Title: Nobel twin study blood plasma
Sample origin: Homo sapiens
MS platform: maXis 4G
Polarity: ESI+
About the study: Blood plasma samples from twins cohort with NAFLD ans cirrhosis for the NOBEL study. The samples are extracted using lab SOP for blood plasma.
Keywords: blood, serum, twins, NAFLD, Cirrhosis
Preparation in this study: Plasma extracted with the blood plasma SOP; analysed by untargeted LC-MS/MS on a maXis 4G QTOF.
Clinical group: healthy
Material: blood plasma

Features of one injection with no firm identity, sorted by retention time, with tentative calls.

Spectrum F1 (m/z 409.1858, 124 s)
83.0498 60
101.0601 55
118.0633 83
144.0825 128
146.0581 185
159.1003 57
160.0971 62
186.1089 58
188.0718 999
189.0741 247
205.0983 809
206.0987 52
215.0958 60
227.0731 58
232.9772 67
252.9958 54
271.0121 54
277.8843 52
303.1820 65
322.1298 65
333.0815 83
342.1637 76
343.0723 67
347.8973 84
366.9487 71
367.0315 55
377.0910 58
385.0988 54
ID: Ion formula C22H25N4O4+; adduct and structure open. A better scan would help confirm this.

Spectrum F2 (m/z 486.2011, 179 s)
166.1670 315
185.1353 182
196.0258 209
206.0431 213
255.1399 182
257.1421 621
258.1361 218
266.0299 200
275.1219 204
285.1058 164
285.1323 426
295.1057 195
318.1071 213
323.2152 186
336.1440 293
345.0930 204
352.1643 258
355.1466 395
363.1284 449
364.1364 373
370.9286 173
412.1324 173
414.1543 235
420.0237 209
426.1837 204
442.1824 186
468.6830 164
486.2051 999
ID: No confident match or formula.

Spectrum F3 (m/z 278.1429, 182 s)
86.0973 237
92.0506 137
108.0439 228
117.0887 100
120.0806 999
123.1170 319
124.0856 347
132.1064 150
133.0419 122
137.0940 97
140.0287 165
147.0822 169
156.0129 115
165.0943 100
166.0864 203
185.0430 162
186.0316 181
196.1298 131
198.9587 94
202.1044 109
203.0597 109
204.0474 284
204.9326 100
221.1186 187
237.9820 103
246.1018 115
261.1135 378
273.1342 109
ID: Fragments with one fitting formula: 123.1170 C9H15+, 120.0806 C8H10N+.

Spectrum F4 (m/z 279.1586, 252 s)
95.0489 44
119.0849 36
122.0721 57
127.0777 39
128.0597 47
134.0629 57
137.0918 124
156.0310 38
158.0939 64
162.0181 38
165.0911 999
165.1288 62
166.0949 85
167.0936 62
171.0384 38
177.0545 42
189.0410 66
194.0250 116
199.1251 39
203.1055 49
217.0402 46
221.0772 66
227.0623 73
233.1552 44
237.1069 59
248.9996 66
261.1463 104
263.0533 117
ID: Likely formula C16H22O4 ([M+H]+, ion C16H23O4+). Confidence 0.82.
Candidates for C16H22O4 [M+H]+, with the chance of each: alpha-Cehc, Cc1c(C)c2c(c(C)c1O)CCC(C)(CCC(=O)O)O2 (0.22); COC(=O)CC1(C)CCc2c(C)c(O)c(C)c(C)c2O1 (0.07); something else (0.71)
Annotated peaks: 177.0545: C10H9O3+ (C6H14O lost); 165.0911: C10H13O2+ (C6H10O2 lost); 95.0489: C6H7O+ (C10H16O3 lost)

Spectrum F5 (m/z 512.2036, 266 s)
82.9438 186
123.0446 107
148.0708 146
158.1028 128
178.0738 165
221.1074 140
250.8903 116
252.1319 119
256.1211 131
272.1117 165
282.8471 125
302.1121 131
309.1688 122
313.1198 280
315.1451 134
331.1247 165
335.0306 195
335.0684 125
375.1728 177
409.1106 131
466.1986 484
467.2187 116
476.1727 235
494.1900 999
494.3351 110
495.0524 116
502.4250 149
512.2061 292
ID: Mass differences fit CH2O2 to 466.1986. Fragments with one fitting formula: 123.0446 C7H7O2+.

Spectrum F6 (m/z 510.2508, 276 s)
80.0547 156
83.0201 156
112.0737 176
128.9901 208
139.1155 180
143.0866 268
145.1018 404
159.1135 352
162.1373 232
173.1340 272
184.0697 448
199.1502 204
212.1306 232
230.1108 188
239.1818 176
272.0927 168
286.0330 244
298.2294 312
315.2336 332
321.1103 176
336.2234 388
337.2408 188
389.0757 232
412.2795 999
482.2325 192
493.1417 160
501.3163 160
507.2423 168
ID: Fragments with one fitting formula: 159.1135 C7H15N2O2+, 145.1018 C11H13+.

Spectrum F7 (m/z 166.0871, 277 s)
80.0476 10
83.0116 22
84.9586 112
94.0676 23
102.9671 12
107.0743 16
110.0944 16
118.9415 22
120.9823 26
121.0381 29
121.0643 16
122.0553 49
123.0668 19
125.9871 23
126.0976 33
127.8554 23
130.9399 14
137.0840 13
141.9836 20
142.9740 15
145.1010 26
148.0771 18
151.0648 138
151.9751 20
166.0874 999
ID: Ion formula probably C9H12NO2+. A better scan would help confirm this.

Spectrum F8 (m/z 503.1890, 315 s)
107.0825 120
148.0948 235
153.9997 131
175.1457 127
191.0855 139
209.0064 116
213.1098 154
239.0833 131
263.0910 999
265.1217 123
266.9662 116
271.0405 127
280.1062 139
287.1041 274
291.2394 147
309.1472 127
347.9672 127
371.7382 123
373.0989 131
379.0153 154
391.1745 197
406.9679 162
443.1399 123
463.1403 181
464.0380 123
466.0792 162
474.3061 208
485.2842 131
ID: Ion formula probably C24H32NaO10+.
